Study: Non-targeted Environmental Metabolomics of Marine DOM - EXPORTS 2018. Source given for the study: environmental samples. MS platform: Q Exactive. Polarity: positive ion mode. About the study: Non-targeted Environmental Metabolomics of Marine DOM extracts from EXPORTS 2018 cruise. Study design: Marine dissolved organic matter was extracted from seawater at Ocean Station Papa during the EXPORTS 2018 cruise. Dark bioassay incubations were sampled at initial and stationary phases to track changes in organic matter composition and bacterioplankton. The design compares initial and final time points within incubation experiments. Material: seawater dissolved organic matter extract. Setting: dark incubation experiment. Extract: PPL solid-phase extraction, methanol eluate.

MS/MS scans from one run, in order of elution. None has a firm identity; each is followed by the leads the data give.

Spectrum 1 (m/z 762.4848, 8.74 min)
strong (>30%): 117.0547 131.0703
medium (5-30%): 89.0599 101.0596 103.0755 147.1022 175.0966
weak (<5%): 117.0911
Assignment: Fragments with one fitting formula: 131.0703 C6H11O3+, 117.0547 C5H9O3+, 103.0755 C5H11O2+, 101.0596 C5H9O2+, 89.0599 C4H9O2+.

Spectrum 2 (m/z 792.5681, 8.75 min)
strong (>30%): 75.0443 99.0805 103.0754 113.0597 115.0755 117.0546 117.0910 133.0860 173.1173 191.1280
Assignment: Tentative composition C38H82NO15+.
Fragment ions: 75.0443: C3H7O2+; 99.0805: C6H11O+; 103.0754: C5H11O2+; 113.0597: C6H9O2+; 115.0755: C6H11O2+; 117.0546: C5H9O3+; 117.0910: C6H13O2+; 133.0860: C6H13O3+; 173.1173: C9H17O3+; 191.1280: C9H19O4+

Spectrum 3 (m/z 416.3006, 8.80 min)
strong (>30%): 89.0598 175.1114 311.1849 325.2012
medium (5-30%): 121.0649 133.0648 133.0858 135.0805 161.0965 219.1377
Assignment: Likely formula C22H38O6 ([M+NH4]+, ion C22H42NO6+).
Fragment ions: 121.0649: C8H9O+; 133.0648: C9H9O+; 135.0805: C9H11O+; 161.0965: C11H13O+; 175.1114: C12H15O+; 219.1377: C14H19O2+

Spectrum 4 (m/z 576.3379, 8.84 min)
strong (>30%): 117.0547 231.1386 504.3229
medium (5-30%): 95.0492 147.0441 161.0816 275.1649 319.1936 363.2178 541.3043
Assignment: Fragments with one fitting formula: 117.0547 C5H9O3+, 95.0492 C6H7O+.

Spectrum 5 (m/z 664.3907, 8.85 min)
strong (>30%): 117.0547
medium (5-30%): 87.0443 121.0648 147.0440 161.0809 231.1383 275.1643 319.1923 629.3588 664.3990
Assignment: Tentative composition C32H58NO13+.
Fragment ions: 87.0443: C4H7O2+; 117.0547: C5H9O3+; 121.0648: C8H9O+; 147.0440: C9H7O2+; 161.0809: C7H13O4+; 231.1383: C15H19O2+; 275.1643: C17H23O3+

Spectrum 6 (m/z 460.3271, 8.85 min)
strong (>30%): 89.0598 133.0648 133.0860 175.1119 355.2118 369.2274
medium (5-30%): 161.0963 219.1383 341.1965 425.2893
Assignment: Likely formula C24H42O7 ([M+NH4]+, ion C24H46NO7+). Class: Benzene and substituted derivatives.
Fragment ions: 133.0648: C9H9O+; 161.0963: C11H13O+; 175.1119: C12H15O+; 219.1383: C14H19O2+; 425.2893: C24H41O6+

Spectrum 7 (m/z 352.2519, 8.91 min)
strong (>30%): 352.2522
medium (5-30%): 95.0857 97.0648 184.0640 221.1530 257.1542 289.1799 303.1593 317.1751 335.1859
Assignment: Tentative composition C17H38NO4S+. The call may need more than this one scan.
Fragment ions: 95.0857: C7H11+; 97.0648: C6H9O+; 184.0640: C5H14NO4S+; 352.2522: C17H38NO4S+ precursor

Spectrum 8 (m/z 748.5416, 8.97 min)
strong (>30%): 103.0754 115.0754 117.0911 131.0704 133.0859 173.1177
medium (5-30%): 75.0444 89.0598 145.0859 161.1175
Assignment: Likely formula C36H74O14 ([M+NH4]+, ion C36H78NO14+).
Fragment ions: 75.0444: C3H7O2+; 89.0598: C4H9O2+; 103.0754: C5H11O2+; 115.0754: C6H11O2+; 117.0911: C6H13O2+; 131.0704: C6H11O3+; 133.0859: C6H13O3+; 145.0859: C7H13O3+; 161.1175: C8H17O3+; 173.1177: C9H17O3+

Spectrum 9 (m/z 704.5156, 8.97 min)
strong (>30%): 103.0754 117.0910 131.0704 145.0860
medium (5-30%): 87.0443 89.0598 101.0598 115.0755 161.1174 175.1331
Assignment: Tentative composition C34H74NO13+.
Fragment ions: 87.0443: C4H7O2+; 89.0598: C4H9O2+; 101.0598: C5H9O2+; 103.0754: C5H11O2+; 115.0755: C6H11O2+; 117.0910: C6H13O2+; 131.0704: C6H11O3+; 145.0860: C7H13O3+; 161.1174: C8H17O3+; 175.1331: C9H19O3+

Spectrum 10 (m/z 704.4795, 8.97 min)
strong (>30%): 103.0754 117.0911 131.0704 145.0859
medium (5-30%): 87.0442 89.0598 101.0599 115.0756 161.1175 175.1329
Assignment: Formula candidates: C33H70NO14+ (score 0.36, explains 100%). Fragments with one fitting formula: 161.1175 C8H17O3+, 145.0859 C7H13O3+, 131.0704 C6H11O3+, 117.0911 C6H13O2+, 115.0756 C6H11O2+, 103.0754 C5H11O2+, 101.0599 C5H9O2+, 89.0598 C4H9O2+, 87.0442 C4H7O2+.

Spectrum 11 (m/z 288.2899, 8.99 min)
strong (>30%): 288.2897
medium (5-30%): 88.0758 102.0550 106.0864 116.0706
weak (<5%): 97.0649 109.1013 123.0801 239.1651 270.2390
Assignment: Tentative composition C17H38NO2+.
Ranked candidates for C17H34O2 [M+NH4]+: 0.30 Methyl hexadecanoate, CCCCCCCCCCCCCCCC(=O)OC; 0.16 FA 17:0, CCCCCCCCCCCCCCCCC(=O)O; 0.54 none of these
Fragment ions: 88.0758: C4H10NO+; 97.0649: C6H9O+; 106.0864: C4H12NO2+; 109.1013: C8H13+; 288.2897: C17H38NO2+ precursor

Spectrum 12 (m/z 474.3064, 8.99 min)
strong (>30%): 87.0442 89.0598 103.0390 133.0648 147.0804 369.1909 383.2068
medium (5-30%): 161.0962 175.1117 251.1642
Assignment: Likely formula C24H40O8 ([M+NH4]+, ion C24H44NO8+).
Fragment ions: 87.0442: C4H7O2+; 89.0598: C4H9O2+; 103.0390: C4H7O3+; 133.0648: C9H9O+; 147.0804: C10H11O+; 161.0962: C11H13O+; 175.1117: C12H15O+; 251.1642: C15H23O3+

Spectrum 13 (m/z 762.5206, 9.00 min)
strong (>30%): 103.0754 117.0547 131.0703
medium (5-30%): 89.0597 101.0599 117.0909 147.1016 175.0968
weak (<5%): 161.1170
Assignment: Likely formula C36H72O15 ([M+NH4]+, ion C36H76NO15+).
Fragment ions: 89.0597: C4H9O2+; 101.0599: C5H9O2+; 103.0754: C5H11O2+; 117.0547: C5H9O3+; 117.0909: C6H13O2+; 131.0703: C6H11O3+; 147.1016: C7H15O3+; 161.1170: C8H17O3+; 175.0968: C8H15O4+

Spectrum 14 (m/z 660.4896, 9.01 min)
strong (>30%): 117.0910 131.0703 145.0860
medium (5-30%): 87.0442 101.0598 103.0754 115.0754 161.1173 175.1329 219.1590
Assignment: Likely formula C32H66O12 ([M+NH4]+, ion C32H70NO12+).
Fragment ions: 87.0442: C4H7O2+; 101.0598: C5H9O2+; 103.0754: C5H11O2+; 115.0754: C6H11O2+; 117.0910: C6H13O2+; 131.0703: C6H11O3+; 145.0860: C7H13O3+; 161.1173: C8H17O3+; 175.1329: C9H19O3+; 219.1590: C11H23O4+

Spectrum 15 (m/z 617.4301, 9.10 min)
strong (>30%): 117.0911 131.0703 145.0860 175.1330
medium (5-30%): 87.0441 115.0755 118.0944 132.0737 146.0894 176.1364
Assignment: Likely formula C29H58O12 ([M+NH4]+, ion C29H62NO12+). What was isolated is the M+1 isotope of that ion.

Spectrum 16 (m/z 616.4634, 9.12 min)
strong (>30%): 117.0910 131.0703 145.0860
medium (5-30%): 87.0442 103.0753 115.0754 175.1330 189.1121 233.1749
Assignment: Tentatively PPG (10), CC(O)COC(C)COC(C)COC(C)COC(C)COC(C)COC(C)COC(C)COC(C)COC(C)CO (C30H62O11, [M+NH4]+).
Ranked candidates for C30H62O11 [M+NH4]+: 0.54 PPG (10), CC(O)COC(C)COC(C)COC(C)COC(C)COC(C)COC(C)COC(C)COC(C)COC(C)CO; 0.46 none of these
Fragment ions: 87.0442: C4H7O2+; 103.0753: C5H11O2+; 115.0754: C6H11O2+; 117.0910: C6H13O2+; 131.0703: C6H11O3+; 145.0860: C7H13O3+; 175.1330: C9H19O3+; 189.1121: C9H17O4+; 233.1749: C12H25O4+

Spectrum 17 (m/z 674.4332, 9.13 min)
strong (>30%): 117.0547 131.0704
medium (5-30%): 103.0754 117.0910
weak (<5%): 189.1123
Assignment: Formula candidates: C31H64NO14+ (score 0.42, explains 97%). Fragments with one fitting formula: 131.0704 C6H11O3+, 117.0910 C6H13O2+, 117.0547 C5H9O3+, 103.0754 C5H11O2+.

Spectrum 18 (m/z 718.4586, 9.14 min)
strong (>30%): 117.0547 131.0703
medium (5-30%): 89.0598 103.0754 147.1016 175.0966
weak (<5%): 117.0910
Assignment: Tentative composition C33H68NO15+. The call may need more than this one scan.
Fragment ions: 89.0598: C4H9O2+; 103.0754: C5H11O2+; 117.0547: C5H9O3+; 117.0910: C6H13O2+; 131.0703: C6H11O3+; 147.1016: C7H15O3+; 175.0966: C8H15O4+

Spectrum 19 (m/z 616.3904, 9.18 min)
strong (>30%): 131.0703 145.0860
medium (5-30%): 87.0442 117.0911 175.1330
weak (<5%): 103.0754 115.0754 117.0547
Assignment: Formula candidates: C28H58NO13+ (score 0.66, explains 98%). Top candidate: [M+NH4]+ of C28H54O13. Under C28H58NO13+: peaks explained: 175.1330 C9H19O3+, 145.0860 C7H13O3+, 131.0703 C6H11O3+, 117.0911 C6H13O2+, 117.0547 C5H9O3+, 115.0754 C6H11O2+, 103.0754 C5H11O2+, 87.0442 C4H7O2+.

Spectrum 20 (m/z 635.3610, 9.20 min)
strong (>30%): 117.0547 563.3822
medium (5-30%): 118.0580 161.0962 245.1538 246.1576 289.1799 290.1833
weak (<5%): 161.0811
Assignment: Tentative composition C29H56NaO13+. Another ion of the same compound would help confirm this.

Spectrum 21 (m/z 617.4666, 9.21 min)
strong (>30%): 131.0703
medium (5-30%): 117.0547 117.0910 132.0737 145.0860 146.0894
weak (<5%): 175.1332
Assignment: Tentatively PPG (10), CC(O)COC(C)COC(C)COC(C)COC(C)COC(C)COC(C)COC(C)COC(C)COC(C)CO (C30H62O11, [M+NH4]+). What was isolated is the M+1 isotope of that ion.

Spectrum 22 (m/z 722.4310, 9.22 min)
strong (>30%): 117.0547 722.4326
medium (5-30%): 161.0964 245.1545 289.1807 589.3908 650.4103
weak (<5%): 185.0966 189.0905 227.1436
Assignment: Fragments with one fitting formula: 117.0547 C5H9O3+.

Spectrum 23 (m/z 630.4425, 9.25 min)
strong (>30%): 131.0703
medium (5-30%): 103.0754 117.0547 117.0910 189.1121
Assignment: Likely formula C30H60O12 ([M+NH4]+, ion C30H64NO12+).
Fragment ions: 103.0754: C5H11O2+; 117.0547: C5H9O3+; 117.0910: C6H13O2+; 131.0703: C6H11O3+; 189.1121: C9H17O4+

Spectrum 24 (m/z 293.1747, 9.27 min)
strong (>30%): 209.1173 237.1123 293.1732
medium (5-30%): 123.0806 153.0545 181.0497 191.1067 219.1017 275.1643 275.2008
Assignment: The ion is C17H25O4+. A better scan would help confirm this.
Fragment ions: 123.0806: C8H11O+; 153.0545: C8H9O3+; 181.0497: C9H9O4+; 191.1067: C12H15O2+; 209.1173: C12H17O3+; 219.1017: C13H15O3+; 237.1123: C13H17O4+; 275.1643: C17H23O3+; 293.1732: C17H25O4+ precursor

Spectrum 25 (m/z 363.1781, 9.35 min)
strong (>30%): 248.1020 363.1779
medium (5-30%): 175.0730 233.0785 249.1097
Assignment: Likely formula C18H28O6 ([M+Na]+, ion C18H28NaO6+).
Fragment ions: 175.0730: C9H12NaO2+; 233.0785: C11H14NaO4+; 248.1020: C12H17NaO4+•; 249.1097: C12H18NaO4+; 363.1779: C18H28NaO6+ precursor

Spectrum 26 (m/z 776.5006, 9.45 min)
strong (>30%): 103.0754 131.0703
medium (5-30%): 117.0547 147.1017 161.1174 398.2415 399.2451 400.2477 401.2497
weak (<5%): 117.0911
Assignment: Fragments with one fitting formula: 161.1174 C8H17O3+, 147.1017 C7H15O3+, 131.0703 C6H11O3+, 117.0547 C5H9O3+, 103.0754 C5H11O2+.

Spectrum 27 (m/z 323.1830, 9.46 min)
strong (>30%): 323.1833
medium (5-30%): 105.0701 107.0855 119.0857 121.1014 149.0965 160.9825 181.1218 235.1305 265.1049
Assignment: Tentative composition C16H28NaO5+.
Fragment ions: 105.0701: C8H9+; 107.0855: C8H11+; 119.0857: C9H11+; 121.1014: C9H13+; 149.0965: C10H13O+; 181.1218: C11H17O2+; 235.1305: C12H20NaO3+; 265.1049: C12H18NaO5+; 323.1833: C16H28NaO5+ precursor

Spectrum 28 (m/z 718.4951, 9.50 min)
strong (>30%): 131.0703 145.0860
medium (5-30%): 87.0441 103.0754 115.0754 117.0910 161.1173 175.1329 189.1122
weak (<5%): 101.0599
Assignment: Formula candidates: C34H72NO14+ (score 0.32, explains 98%). Fragments with one fitting formula: 161.1173 C8H17O3+, 145.0860 C7H13O3+, 131.0703 C6H11O3+, 117.0910 C6H13O2+, 115.0754 C6H11O2+, 103.0754 C5H11O2+, 87.0441 C4H7O2+.

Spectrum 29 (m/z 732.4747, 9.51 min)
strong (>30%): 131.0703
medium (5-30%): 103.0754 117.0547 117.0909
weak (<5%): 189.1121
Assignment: Formula candidates: C34H70NO15+ (score 0.69, explains 97%). Top candidate: [M+NH4]+ of C34H66O15. Under C34H70NO15+: fragment formulas: 189.1121 C9H17O4+, 131.0703 C6H11O3+, 117.0909 C6H13O2+, 117.0547 C5H9O3+, 103.0754 C5H11O2+.

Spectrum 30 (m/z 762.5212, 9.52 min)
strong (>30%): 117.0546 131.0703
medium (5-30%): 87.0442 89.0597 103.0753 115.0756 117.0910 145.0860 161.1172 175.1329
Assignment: Likely formula C36H72O15 ([M+NH4]+, ion C36H76NO15+). Class: Carboxylic acids and derivatives.
Fragment ions: 87.0442: C4H7O2+; 89.0597: C4H9O2+; 103.0753: C5H11O2+; 115.0756: C6H11O2+; 117.0546: C5H9O3+; 117.0910: C6H13O2+; 131.0703: C6H11O3+; 145.0860: C7H13O3+; 161.1172: C8H17O3+; 175.1329: C9H19O3+

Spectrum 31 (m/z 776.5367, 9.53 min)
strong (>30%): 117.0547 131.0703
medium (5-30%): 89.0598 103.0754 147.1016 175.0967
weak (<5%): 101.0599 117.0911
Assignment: Tentative composition C37H78NO15+.
Fragment ions: 89.0598: C4H9O2+; 101.0599: C5H9O2+; 103.0754: C5H11O2+; 117.0547: C5H9O3+; 117.0911: C6H13O2+; 131.0703: C6H11O3+; 147.1016: C7H15O3+; 175.0967: C8H15O4+

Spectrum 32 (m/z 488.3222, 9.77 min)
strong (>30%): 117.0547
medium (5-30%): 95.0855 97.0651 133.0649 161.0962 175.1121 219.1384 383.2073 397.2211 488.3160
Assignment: Formula candidates: C25H46NO8+ (score 0.65, explains 85%). Under C25H46NO8+: main product ions: 219.1384 C14H19O2+, 175.1121 C12H15O+, 161.0962 C11H13O+, 133.0649 C9H9O+, 117.0547 C5H9O3+, 97.0651 C6H9O+, 95.0855 C7H11+.

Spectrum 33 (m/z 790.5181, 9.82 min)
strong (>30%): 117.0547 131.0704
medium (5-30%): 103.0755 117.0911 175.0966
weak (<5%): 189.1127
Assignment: Fragments with one fitting formula: 131.0704 C6H11O3+, 117.0911 C6H13O2+, 117.0547 C5H9O3+, 103.0755 C5H11O2+.

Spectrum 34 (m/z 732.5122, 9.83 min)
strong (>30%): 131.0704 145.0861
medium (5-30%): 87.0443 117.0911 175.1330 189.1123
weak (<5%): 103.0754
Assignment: Formula candidates: C46H71NO4P+ (score 0.08, explains 97%). Fragments with one fitting formula: 145.0861 C7H13O3+, 131.0704 C6H11O3+, 117.0911 C6H13O2+, 87.0443 C4H7O2+.
